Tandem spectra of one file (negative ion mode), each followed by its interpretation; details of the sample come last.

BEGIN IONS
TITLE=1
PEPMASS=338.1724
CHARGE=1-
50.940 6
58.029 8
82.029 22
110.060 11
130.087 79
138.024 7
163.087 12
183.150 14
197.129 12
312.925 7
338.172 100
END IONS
C16H24N3O5-; most likely C16H25N3O5 as [M-H]-. No structure assigned. (p = 0.88). tR 115 s. CE 57.
Structure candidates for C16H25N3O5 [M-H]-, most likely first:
CCC(C)C(NC(=O)C1CCCN1C(=O)C1CCC(=O)N1)C(=O)O (in silico) (8%)
CC(C)CC(NC(=O)C1CCCN1C(=O)C1CCC(=O)N1)C(=O)O (in silico) (4%)
not listed (88%)
Annotated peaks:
58.029 C2H4NO-
82.029 C4H4NO-
110.060 C6H8NO-
130.087 C6H12NO2-
163.087 C9H11N2O-
183.150 C10H19N2O-
197.129 C10H17N2O2-
338.172 C16H24N3O5- precursor

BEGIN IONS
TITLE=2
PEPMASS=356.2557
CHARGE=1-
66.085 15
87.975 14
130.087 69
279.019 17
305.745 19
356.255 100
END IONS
Tentatively Ile-Ile-Leu, CCC(C)C(N)C(=O)NC(C(=O)NC(CC(C)C)C(=O)O)C(C)CC or a related isomer (C18H35N3O4, [M-H]-). This scan alone may not settle the call. (p = 0.50). tR 114 s. CE 57.
Annotated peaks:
130.087 C6H12NO2-
356.255 C18H34N3O4- precursor

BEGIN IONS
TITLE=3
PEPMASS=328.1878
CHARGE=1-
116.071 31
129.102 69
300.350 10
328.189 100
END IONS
Composition C15H26N3O5-; not identified further. This scan alone may not settle the call. (p = 0.92). tR 108 s. CE 57.
Annotated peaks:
116.071 C5H10NO2-
129.102 C6H13N2O-
328.189 C15H26N3O5- precursor

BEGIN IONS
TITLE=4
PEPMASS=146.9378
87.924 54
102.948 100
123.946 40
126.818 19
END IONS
Probably not a sample metabolite as such: iron adduct ion, FeC2H3O4-. (p = 0.96). tR 107 s. CE 57.

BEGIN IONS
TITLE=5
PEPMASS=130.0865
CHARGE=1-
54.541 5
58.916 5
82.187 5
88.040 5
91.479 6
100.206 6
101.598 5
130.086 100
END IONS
Composition C6H12NO2-; not identified further. This scan alone may not settle the call. tR 114 s. CE 57.

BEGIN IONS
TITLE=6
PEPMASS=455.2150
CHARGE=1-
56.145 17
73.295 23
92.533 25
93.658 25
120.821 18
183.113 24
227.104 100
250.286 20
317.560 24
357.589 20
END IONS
Composition C20H31N4O8-; not identified further. Another ion of the same compound would help confirm this. Much of the strong signal is not assigned to this ion. tR 113 s. CE 57.

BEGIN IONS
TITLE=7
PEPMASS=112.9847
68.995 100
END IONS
[M-H]- of C2HF3O2, probably Trifluoroacetic acid, O=C(O)C(F)(F)F. Class: Carboxylic acids and derivatives. This scan alone may not settle the call. (p = 0.77). tR 116 s. CE 57.
Structure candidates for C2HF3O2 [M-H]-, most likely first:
Trifluoroacetic acid, O=C(O)C(F)(F)F (77%)
not listed (23%)
Annotated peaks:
68.995 CF3- (CO2 lost)

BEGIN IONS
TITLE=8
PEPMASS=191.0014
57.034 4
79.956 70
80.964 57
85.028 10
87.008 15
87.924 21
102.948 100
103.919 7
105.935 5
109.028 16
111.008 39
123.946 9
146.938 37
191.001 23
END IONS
Best ion formula, uncertain: C6H7O5S-. (p = 0.80) The spectrum may be mixed. tR 112 s. CE 57.
Annotated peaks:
57.034 C3H5O-
80.964 HO3S-
85.028 C4H5O2-
87.008 C3H3O3-
109.028 C6H5O2- (H2O3S lost)
111.008 C5H3O3- (CH4O2S lost)
191.001 C6H7O5S- precursor

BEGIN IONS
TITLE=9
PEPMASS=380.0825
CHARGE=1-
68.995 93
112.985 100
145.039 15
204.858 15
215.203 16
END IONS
[M+CF3COO]- of C10H13N5O4, probably Adenosine, Nc1ncnc2c1ncn2C1OC(CO)C(O)C1O. Another ion of the same compound would help confirm this. (p = 0.73). tR 107 s. CE 57.
Annotated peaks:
68.995 CF3-
112.985 C2F3O2-
145.039 C8H5N2O-

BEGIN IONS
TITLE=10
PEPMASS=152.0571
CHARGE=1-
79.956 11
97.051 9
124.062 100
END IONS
Best ion formula, uncertain: C5H6N5O-. (p = 0.60). tR 113 s. CE 57.

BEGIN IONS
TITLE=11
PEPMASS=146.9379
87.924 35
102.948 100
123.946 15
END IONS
Reads as inorganic or metal-containing ion. (p = 0.80). tR 112 s. CE 57.

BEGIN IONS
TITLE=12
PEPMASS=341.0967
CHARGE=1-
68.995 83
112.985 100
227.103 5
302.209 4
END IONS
Tentatively Pyroglutamylvaline, CC(C)C(NC(=O)C1CCC(=O)N1)C(=O)O or a related isomer (C10H16N2O4, [M+CF3COO]-). Class: Carboxylic acids and derivatives. Another ion of the same compound would help confirm this. (p = 0.57). tR 116 s. CE 57.
Annotated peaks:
68.995 CF3-
112.985 C2F3O2-

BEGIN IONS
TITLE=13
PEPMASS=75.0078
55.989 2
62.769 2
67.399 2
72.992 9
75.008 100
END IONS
Composition C2H3O3-; not identified further. This scan alone may not settle the call. tR 113 s. CE 57.

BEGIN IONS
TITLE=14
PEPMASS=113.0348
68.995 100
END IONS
Composition C4H5N2O2-; not identified further. Possibly formed in the source. Much of the strong signal is not assigned to this ion. The spectrum may be mixed. tR 108 s. CE 57.

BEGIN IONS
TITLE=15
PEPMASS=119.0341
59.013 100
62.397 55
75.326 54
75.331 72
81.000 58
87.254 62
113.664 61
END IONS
Composition C4H7O4-; not identified further. This scan alone may not settle the call. Much of the strong signal is not assigned to this ion. tR 110 s. CE 57.

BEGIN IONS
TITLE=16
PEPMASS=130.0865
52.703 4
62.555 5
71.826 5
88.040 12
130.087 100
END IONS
Best ion formula, uncertain: C6H12NO2-. This scan alone may not settle the call. tR 110 s. CE 57.

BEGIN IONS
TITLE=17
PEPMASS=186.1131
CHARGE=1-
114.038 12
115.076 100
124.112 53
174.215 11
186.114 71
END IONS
C9H16NO3-; most likely C9H17NO3 as [M-H]-. No structure assigned. (p = 0.79). tR 108 s. CE 57.
Annotated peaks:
115.076 C6H11O2- (C3H5NO lost)
124.112 C8H14N- (CH2O3 lost)
186.114 C9H16NO3- precursor

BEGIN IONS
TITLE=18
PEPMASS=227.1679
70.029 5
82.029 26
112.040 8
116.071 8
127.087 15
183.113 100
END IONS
Unassigned. The spectrum may be mixed. tR 116 s. CE 57.

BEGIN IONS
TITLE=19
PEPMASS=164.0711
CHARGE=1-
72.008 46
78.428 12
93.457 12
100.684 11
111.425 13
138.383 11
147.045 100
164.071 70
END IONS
Best structure, with high confidence: Phenylalanine, NC(Cc1ccccc1)C(=O)O (C9H11NO2, [M-H]-). Class: Carboxylic acids and derivatives. (p = 0.97). tR 108 s. CE 57.
Structure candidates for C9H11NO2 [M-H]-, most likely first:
Phenylalanine, NC(Cc1ccccc1)C(=O)O (97%)
not listed (3%)
Annotated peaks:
72.008 C2H2NO2- (C7H8 lost)
147.045 C9H7O2- (NH3 lost)
164.071 C9H10NO2- precursor

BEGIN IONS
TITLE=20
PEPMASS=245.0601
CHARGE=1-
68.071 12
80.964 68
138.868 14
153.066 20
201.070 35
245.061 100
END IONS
Formula candidates: C9H13N2O4S- 0.74. Top candidate: [M-H]- of C9H14N2O4S. Under C9H13N2O4S-: fragments: 201.070 C8H13N2O2S-, 153.066 C7H9N2O2-, 80.964 HO3S-. Mass differences fit CO2 to 201.070. tR 107 s. CE 57.

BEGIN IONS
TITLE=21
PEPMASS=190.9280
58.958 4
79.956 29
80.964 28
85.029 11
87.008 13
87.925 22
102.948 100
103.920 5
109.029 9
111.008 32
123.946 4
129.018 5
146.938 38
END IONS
Reads as inorganic or metal-containing ion. (p = 0.80). tR 111 s. CE 57.

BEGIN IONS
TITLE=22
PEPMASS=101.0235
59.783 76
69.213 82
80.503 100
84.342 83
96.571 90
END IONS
Best ion formula, uncertain: C4H5O3-. This scan alone may not settle the call. tR 112 s. CE 57.

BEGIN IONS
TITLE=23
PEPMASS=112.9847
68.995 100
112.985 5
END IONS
[M-H]- of C2HF3O2, probably Trifluoroacetic acid, O=C(O)C(F)(F)F. Class: Carboxylic acids and derivatives. This scan alone may not settle the call. (p = 0.77). tR 112 s. CE 57.
Structure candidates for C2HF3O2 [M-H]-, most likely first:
Trifluoroacetic acid, O=C(O)C(F)(F)F (77%)
not listed (23%)
Annotated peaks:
68.995 CF3- (CO2 lost)
112.985 C2F3O2- precursor

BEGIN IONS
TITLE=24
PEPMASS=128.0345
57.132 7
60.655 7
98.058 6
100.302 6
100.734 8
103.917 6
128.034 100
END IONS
Composition C5H6NO3-; not identified further. This scan alone may not settle the call. tR 111 s. CE 57.

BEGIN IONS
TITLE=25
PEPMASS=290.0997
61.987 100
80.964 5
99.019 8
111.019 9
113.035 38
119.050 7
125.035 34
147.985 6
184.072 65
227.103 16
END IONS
Formula candidates: C10H16N3O7- 0.53. Under C10H16N3O7-: peaks explained: 184.072 C7H10N3O3-, 125.035 C5H5N2O2-, 119.050 C8H7O-, 113.035 C4H5N2O2-, 111.019 C4H3N2O2-, 99.019 C3H3N2O2-. tR 115 s. CE 57.

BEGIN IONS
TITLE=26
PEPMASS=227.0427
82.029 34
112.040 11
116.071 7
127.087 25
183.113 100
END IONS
Composition C7H7N4O5-; not identified further. Another ion of the same compound would help confirm this. The spectrum may be mixed. tR 116 s. CE 57.

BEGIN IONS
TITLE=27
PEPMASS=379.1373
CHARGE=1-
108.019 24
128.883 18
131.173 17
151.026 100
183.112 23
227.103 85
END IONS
No annotation. tR 114 s. CE 57.

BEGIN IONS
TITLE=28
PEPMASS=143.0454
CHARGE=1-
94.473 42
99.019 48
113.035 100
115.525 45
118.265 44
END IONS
Best ion formula, uncertain: C5H7N2O3-. (p = 0.65). tR 109 s. CE 57.
Structure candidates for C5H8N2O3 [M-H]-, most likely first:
3-(hydroxymethyl)piperazine-2,5-dione, O=C1CNC(=O)C(CO)N1 (13%)
3-(2-hydroxyethyl)imidazolidine-2,4-dione, O=C1CNC(=O)N1CCO (5%)
not listed (82%)
Annotated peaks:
99.019 C3H3N2O2- (C2H4O lost)
113.035 C4H5N2O2- (CH2O lost)

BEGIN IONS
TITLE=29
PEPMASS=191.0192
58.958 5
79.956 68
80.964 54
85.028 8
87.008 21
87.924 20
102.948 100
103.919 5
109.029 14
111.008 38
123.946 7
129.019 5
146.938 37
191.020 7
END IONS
Composition C6H7O7-; not identified further. Much of the strong signal is not assigned to this ion. The spectrum may be mixed. tR 112 s. CE 57.

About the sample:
Mass spectrometer: Thermo Q Exactive HF hybrid Orbitrap
Preparation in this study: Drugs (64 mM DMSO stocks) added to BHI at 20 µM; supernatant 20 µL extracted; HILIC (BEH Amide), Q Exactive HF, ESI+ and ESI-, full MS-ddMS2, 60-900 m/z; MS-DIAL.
Run details: material: bacterial growth medium; dose: 20 µM; medium: Brain Heart Infusion; run type: medium control; chromatography: HILIC; ACQUITY UPLC BEH Amide (150 x 2.1mm,1.7um)
Project: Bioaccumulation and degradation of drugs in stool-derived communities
